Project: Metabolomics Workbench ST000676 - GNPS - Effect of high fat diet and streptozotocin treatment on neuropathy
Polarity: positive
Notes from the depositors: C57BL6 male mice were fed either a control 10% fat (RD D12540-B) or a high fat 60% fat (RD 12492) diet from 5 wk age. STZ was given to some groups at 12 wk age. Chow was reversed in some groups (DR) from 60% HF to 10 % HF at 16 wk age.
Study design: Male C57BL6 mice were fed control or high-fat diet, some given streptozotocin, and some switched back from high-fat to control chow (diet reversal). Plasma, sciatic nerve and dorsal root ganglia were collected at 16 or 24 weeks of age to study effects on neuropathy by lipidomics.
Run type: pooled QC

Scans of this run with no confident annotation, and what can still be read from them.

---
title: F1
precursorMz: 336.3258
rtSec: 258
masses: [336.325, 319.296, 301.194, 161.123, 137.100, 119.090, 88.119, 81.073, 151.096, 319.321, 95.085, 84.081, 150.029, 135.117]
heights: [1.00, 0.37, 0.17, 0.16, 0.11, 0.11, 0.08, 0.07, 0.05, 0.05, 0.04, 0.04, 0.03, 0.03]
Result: Best ion formula, uncertain: C22H42NO+. This scan alone may not settle the call.

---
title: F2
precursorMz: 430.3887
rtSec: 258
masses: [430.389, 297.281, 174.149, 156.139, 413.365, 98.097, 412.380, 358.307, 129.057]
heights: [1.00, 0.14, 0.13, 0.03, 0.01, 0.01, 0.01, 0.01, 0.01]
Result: Ion C25H52NO4+, likely [M+H]+ of C25H51NO4; structure open. Class: Fatty Acyls.
Structure candidates for C25H51NO4 [M+H]+, most likely first: CCCCCCCCCCCCCCCC(=O)OC(C)CN(CC(C)O)CC(C)O (in silico) 0.17 | other 0.83
Annotated peaks: 98.097 = C6H12N+ | 156.139 = C9H18NO+ | 174.149 = C9H20NO2+ | 412.380 = C25H50NO3+ loss of H2O | 413.365 = C25H49O4+ loss of NH3 | 430.389 = C25H52NO4+ precursor

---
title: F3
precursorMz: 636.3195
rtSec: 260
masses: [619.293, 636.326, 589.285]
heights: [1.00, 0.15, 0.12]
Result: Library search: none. Formula: undetermined. Neutral losses: NH3 to 619.293.

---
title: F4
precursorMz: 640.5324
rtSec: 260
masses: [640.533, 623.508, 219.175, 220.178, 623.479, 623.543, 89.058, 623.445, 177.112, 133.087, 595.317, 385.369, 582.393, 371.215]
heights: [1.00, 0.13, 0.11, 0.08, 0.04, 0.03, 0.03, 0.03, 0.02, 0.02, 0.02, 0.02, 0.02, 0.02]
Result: Best ion formula, uncertain: C34H74NO9+. This scan alone may not settle the call.

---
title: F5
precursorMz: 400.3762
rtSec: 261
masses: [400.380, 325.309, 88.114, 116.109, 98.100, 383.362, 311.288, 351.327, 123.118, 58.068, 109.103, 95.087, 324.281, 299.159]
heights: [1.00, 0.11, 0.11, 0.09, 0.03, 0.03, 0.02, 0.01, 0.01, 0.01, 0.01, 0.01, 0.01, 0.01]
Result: Composition C24H50NO3+; not identified further. This scan alone may not settle the call.

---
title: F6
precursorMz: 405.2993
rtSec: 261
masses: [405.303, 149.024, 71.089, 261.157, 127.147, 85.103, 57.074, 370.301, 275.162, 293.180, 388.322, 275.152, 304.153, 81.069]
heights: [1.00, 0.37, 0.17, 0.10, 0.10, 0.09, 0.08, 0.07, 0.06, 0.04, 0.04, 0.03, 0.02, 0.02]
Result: Best ion formula, uncertain: C25H41O4+. This scan alone may not settle the call.

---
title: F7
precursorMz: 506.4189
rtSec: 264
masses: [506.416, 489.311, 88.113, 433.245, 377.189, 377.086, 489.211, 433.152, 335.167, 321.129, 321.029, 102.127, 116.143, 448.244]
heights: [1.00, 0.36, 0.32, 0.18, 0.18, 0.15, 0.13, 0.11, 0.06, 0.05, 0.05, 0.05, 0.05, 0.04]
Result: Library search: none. Formula: undetermined. Small ions: 116.143 C7H18N+, 102.127 C6H16N+.

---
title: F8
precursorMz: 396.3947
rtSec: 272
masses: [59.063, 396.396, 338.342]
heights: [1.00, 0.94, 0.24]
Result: Best ion formula, uncertain: C24H50N3O+. This ion alone may not settle the call.
